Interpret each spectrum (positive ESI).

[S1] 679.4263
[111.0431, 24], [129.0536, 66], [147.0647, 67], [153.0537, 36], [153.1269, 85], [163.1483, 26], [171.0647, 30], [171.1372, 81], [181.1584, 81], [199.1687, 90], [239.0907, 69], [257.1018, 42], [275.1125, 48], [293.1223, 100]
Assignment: Tentatively CCCCCCCCCC(CC(=O)OC(CCCCCCC)CC(=O)O)OC1OC(C)C(O)C(O)C1OC1OC(C)C(O)C(O)C1O or a related isomer (C34H62O13, [M+H]+). Likely class: Fatty Acyls. Confidence 0.52. RT = 7.5 min.
Chance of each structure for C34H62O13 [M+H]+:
CCCCCCCCCC(CC(=O)OC(CCCCCCC)CC(=O)O)OC1OC(C)C(O)C(O)C1OC1OC(C)C(O)C(O)C1O 0.18
CCCCCCCCCC(CC(=O)O)OC(=O)CC(CCCCCCC)OC1OC(C)C(O)C(O)C1OC1OC(C)C(O)C(O)C1O 0.14
not listed 0.68
Peaks:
293.1223 C12H21O8+
275.1125 C12H19O7+
257.1018 C12H17O6+
239.0907 C12H15O5+
199.1687 C12H23O2+
181.1584 C12H21O+
171.1372 C10H19O2+
171.0647 C8H11O4+
163.1483 C12H19+
153.1269 C10H17O+
153.0537 C8H9O3+
147.0647 C6H11O4+
129.0536 C6H9O3+
111.0431 C6H7O2+

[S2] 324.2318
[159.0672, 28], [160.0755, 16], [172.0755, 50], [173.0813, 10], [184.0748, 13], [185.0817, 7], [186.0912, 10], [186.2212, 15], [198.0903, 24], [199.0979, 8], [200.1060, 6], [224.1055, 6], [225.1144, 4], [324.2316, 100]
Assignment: Best ion formula, uncertain: C22H30NO+. Confidence 0.67. RT = 7.5 min.
Peaks:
324.2316 precursor
224.1055 C15H14NO+ loss of C7H16
200.1060 C13H14NO+ loss of C9H16
199.0979 C13H13NO+•
198.0903 C13H12NO+ loss of C9H18
186.0912 C12H12NO+ loss of C10H18
185.0817 C12H11NO+•
184.0748 C12H10NO+ loss of C10H20
172.0755 C11H10NO+ loss of C11H20
160.0755 C10H10NO+ loss of C12H20
159.0672 C10H9NO+•

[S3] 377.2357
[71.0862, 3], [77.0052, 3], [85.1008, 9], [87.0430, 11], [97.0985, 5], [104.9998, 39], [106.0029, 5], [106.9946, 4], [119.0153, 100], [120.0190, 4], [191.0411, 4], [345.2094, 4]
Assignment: Ion C19H37O5S+, likely [M+H]+ of C19H36O5S; structure open. Likely class: Carboxylic acids and derivatives. Confidence 0.90. RT = 7.7 min.
Peaks:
119.0153 C4H7O2S+
104.9998 C3H5O2S+
87.0430 C4H7O2+
85.1008 C6H13+

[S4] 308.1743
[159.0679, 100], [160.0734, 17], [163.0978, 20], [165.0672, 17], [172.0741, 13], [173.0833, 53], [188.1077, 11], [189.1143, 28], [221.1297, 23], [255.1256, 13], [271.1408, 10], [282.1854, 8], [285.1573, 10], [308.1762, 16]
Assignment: Ion C19H22N3O+, likely [M+H]+ of C19H21N3O; structure open. A better scan would help confirm this. Confidence 0.72. RT = 7.7 min.
Peaks:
308.1762 precursor
189.1143 C12H15NO+•
188.1077 C12H14NO+ loss of C7H8N2
173.0833 C11H11NO+•
172.0741 C11H10NO+ loss of C8H12N2
163.0978 C10H13NO+•
159.0679 C10H9NO+•

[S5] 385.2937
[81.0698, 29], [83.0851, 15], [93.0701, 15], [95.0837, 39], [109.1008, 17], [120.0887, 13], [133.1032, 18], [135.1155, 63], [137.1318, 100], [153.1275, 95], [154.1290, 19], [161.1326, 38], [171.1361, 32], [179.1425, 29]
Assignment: Best ion formula, uncertain: C22H41O5+. Confidence 0.72. RT = 7.8 min.
Peaks:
179.1425 C12H19O+
171.1361 C10H19O2+
161.1326 C12H17+
153.1275 C10H17O+
137.1318 C10H17+
135.1155 C10H15+
109.1008 C8H13+
93.0701 C7H9+
83.0851 C6H11+
81.0698 C6H9+

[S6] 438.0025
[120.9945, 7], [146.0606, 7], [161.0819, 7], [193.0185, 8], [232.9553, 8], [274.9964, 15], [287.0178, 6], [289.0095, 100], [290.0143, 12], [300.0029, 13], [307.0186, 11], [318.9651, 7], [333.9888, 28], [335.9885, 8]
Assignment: Best ion formula, uncertain: C19H12Cl2F2N3OS+. RT = 7.6 min

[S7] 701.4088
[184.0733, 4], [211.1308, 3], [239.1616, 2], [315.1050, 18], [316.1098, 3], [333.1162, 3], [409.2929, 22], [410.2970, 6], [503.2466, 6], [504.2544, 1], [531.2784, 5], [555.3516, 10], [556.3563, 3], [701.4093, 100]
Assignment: Tentatively CCCCCCCCCC(CC(=O)O)OC(=O)CC(CCCCCCC)OC1OC(C)C(O)C(O)C1OC1OC(C)C(O)C(O)C1O or a related isomer (C34H62O13, [M+Na]+). Likely class: Fatty Acyls. Confidence 0.52. RT = 7.5 min.
Chance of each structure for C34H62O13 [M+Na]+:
CCCCCCCCCC(CC(=O)O)OC(=O)CC(CCCCCCC)OC1OC(C)C(O)C(O)C1OC1OC(C)C(O)C(O)C1O 0.38
not listed 0.62
Peaks:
701.4093 precursor
184.0733 C9H12O4+•

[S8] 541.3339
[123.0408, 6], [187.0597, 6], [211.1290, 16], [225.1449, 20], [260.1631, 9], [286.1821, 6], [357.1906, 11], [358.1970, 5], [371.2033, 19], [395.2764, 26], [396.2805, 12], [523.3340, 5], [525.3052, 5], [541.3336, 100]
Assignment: Best ion formula, uncertain: C27H50NaO9+. A better scan would help confirm this. Confidence 0.79. RT = 7.7 min.
Chance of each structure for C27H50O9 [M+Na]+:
CCCCCCCC(COC1OC(C)C(O)C(O)C1O)CC(=O)OC(CCCCCCC)CC(=O)O 0.15
CCCCCCCC(CC(=O)OC(CCCCCCC)CC(=O)O)OCC1OC(C)C(O)C(O)C1O 0.05
CCCCCCCCC(CC(=O)OC(CCCCCCC)CC(=O)O)OC1OC(C)C(O)C(O)C1O 0.03
not listed 0.77
Peaks:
541.3336 precursor
525.3052 C26H46NaO9+ loss of CH4
395.2764 C21H40NaO5+ loss of C6H10O4
357.1906 C18H29O7+ loss of C9H21NaO2
225.1449 C11H22NaO3+
211.1290 C10H20NaO3+
187.0597 C8H11O5+
123.0408 C5H8NaO2+

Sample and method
Sample origin: Pseudomonas aeruginosa
Instrument: impact
Time: 72 h
Strain: PAO1
Setting: static 24-well plate, 37 C
Medium: SCFM1 artificial sputum medium
Porcine gastric mucin: none
Title: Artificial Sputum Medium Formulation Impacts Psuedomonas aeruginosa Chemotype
Tags: artificial sputum medium, ASM, Biofilm
